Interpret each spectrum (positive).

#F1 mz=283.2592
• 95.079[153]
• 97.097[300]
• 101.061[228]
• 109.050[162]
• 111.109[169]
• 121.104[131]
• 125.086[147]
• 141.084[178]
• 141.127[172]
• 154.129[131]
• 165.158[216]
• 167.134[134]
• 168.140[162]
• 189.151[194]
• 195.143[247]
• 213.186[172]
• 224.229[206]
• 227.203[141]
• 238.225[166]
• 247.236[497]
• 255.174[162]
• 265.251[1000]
The ion is C18H35O2+. This scan alone may not settle the call. Much of the strong signal is not assigned to this ion. RT 481 s.

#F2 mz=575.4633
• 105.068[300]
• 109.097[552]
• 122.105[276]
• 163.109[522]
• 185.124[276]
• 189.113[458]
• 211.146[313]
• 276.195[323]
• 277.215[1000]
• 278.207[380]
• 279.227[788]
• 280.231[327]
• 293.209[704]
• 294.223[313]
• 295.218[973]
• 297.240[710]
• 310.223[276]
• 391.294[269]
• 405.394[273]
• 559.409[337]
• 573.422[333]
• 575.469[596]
Ion formula probably C36H63O5+. This scan alone may not settle the call. Much of the strong signal is not assigned to this ion. RT 486 s.

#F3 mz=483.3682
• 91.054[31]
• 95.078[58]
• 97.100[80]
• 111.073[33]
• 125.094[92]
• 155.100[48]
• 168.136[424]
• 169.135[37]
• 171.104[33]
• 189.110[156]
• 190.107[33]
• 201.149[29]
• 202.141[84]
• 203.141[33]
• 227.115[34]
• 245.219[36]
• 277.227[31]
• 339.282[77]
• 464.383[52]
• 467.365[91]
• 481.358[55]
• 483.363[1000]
Ion formula probably C28H51O6+. Another ion of the same compound would help confirm this. RT 466 s.

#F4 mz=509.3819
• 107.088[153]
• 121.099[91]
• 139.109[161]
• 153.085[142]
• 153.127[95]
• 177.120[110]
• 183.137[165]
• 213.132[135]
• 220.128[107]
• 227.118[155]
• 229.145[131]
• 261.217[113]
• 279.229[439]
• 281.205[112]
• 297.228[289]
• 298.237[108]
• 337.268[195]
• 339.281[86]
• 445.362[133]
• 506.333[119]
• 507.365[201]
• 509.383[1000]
Ion formula probably C30H53O6+. This scan alone may not settle the call. RT 469 s.

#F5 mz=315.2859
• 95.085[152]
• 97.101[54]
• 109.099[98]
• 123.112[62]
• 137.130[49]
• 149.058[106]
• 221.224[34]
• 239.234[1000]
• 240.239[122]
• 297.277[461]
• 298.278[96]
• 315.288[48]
Ion formula probably C19H39O3+. This scan alone may not settle the call. Much of the strong signal is not assigned to this ion. RT 472 s.

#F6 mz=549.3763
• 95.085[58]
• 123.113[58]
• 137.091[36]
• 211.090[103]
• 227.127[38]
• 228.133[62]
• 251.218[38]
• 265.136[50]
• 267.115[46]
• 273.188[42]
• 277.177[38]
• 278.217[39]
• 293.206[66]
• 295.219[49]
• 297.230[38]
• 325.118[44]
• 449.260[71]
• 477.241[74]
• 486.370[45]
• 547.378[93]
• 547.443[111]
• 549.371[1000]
The ion is C30H54NaO7+. Another ion of the same compound would help confirm this. RT 470 s.

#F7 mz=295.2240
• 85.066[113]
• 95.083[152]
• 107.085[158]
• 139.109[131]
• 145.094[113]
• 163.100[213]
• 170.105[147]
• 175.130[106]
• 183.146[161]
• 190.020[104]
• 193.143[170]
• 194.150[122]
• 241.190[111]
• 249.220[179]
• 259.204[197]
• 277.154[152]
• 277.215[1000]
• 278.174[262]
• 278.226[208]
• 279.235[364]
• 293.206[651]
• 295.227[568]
Ion formula probably C18H31O3+. Much of the strong signal is not assigned to this ion. RT 492 s.

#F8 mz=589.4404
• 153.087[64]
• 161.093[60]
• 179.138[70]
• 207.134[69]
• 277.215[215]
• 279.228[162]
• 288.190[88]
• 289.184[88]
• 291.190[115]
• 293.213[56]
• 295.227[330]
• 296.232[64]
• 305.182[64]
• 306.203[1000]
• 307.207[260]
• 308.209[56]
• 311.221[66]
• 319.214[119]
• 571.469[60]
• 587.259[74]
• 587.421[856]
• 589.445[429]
Tentative formulas, best first: C31H61N2O8+, score 0.08. RT 491 s.

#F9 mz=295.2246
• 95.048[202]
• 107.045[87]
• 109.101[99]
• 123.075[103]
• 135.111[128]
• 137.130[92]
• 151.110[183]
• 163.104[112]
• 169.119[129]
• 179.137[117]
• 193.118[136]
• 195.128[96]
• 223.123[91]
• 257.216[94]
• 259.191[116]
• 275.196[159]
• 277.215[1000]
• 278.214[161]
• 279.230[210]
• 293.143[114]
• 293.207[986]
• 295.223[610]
Neutral losses: H2O to 277.215. RT 458 s.

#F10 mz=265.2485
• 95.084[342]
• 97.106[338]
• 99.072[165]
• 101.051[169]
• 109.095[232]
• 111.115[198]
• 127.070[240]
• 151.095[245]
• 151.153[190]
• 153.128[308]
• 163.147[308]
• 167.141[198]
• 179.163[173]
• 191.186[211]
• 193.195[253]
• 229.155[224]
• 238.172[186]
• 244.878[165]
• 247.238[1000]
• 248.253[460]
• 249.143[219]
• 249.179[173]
Neutral losses: H2O to 247.238. Low-mass fragments fit 111.115 C8H15+. RT 465 s.

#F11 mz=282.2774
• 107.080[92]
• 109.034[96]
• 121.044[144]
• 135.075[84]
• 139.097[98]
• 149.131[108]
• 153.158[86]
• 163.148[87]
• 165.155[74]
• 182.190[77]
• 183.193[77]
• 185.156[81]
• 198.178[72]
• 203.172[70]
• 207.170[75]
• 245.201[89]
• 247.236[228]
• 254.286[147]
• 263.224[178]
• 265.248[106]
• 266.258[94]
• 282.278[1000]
Ion formula probably C18H36NO+. This scan alone may not settle the call. RT 478 s.

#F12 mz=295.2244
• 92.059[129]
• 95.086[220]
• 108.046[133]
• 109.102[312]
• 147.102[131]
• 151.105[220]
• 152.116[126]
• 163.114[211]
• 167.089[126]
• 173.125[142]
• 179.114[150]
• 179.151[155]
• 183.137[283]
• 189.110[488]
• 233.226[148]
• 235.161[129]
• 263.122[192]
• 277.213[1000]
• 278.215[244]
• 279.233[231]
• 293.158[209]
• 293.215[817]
Neutral losses: H2O to 277.213. Low-mass fragments fit 109.102 C8H13+, 95.086 C7H11+. RT 461 s.

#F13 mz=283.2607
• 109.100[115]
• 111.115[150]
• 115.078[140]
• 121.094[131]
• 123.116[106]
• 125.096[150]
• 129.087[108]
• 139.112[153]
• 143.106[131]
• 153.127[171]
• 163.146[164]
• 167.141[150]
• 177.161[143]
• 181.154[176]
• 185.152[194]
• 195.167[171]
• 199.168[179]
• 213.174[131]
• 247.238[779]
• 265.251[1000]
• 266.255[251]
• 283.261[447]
The ion is C18H35O2+. RT 467 s.

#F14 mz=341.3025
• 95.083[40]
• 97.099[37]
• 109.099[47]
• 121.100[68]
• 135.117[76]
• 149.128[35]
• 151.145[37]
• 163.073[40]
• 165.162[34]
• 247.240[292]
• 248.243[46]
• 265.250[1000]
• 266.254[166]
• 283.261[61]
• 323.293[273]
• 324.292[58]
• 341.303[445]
Ion C21H41O3+, likely [M+H]+ of C21H40O3; structure open. Likely class: Fatty Acyls. Estimated probability 0.93. RT 478 s.
Assigned peaks: m/z 121.100 C9H13+ | m/z 135.117 C10H15+ | m/z 247.240 C18H31+ | m/z 265.250 C18H33O+ | m/z 283.261 C18H35O2+ | m/z 323.293 C21H39O2+ | m/z 341.303 C21H41O3+ (precursor)

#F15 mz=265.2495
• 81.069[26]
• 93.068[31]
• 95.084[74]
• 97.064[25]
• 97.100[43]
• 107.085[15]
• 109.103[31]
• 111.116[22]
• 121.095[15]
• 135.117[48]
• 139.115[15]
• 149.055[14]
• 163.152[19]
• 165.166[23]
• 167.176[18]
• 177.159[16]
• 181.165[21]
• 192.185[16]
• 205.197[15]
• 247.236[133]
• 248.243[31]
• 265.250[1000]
Ion formula probably C18H33O+. RT 463 s.

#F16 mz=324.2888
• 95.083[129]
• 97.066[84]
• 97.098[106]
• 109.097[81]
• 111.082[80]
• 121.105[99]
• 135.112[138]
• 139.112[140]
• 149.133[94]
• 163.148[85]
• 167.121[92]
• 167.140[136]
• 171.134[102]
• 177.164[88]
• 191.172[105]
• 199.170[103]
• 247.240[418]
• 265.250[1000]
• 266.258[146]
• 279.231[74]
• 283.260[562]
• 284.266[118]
Ion formula probably C20H38NO2+. This scan alone may not settle the call. Estimated probability 0.82. RT 462 s.
Assigned peaks: m/z 97.066 C6H9O+ | m/z 139.112 C9H15O+ | m/z 149.133 C11H17+ | m/z 163.148 C12H19+ | m/z 177.164 C13H21+ | m/z 199.170 C12H23O2+ | m/z 247.240 C18H31+ | m/z 265.250 C18H33O+ | m/z 279.231 C18H31O2+

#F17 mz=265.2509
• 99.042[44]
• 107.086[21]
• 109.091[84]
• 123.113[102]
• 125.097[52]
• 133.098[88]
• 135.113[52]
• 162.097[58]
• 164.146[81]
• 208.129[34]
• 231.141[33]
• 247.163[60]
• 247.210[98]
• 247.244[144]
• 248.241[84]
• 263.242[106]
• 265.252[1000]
The ion is C18H33O+. This scan alone may not settle the call. RT 468 s.

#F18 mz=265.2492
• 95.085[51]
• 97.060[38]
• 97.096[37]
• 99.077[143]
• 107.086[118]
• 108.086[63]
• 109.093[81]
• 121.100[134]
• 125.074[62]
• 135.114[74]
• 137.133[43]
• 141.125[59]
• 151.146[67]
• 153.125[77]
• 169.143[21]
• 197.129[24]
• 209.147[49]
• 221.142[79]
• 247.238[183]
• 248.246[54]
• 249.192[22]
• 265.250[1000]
Ion formula probably C18H33O+. This scan alone may not settle the call. RT 479 s.

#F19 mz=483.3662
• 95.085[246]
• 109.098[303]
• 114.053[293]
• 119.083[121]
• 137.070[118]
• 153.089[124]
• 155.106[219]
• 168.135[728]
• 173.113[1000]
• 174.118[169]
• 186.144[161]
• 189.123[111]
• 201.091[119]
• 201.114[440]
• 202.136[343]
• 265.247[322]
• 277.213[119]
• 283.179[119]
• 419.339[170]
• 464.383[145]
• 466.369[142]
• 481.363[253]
Ion formula probably C28H51O6+. Another ion of the same compound would help confirm this. Much of the strong signal is not assigned to this ion. RT 469 s.

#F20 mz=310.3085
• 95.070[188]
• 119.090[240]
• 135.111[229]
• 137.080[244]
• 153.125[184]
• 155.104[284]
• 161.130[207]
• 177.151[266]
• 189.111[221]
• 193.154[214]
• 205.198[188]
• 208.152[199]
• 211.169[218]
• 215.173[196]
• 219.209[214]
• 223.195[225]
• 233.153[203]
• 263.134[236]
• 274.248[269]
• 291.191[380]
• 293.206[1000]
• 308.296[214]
Ion formula probably C20H40NO+. This scan alone may not settle the call. Much of the strong signal is not assigned to this ion. RT 473 s.

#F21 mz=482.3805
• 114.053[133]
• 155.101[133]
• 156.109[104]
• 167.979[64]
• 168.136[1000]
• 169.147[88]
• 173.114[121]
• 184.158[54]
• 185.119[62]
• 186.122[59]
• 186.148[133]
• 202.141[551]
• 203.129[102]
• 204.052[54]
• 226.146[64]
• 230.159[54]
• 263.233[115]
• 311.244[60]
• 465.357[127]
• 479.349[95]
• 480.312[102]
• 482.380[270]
Neutral losses: NH3 to 465.357. RT 472 s.

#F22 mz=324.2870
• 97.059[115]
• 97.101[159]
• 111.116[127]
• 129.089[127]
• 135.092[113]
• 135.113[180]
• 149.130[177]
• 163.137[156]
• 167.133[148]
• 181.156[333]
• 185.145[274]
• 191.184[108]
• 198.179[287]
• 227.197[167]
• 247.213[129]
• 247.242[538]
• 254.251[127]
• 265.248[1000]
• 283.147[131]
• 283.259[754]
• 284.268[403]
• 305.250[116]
Ion formula probably C20H38NO2+. This scan alone may not settle the call. RT 465 s.

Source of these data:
Organism: Homo sapiens
Mass spectrometer: maXis
Preparation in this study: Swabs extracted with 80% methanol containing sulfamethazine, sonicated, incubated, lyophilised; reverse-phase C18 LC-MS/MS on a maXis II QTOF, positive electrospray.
Clinical group: deceased
Extract: 80% methanol
Material: skin swab
Method: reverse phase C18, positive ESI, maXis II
Treatment: decomposition of donor body outdoors
Title: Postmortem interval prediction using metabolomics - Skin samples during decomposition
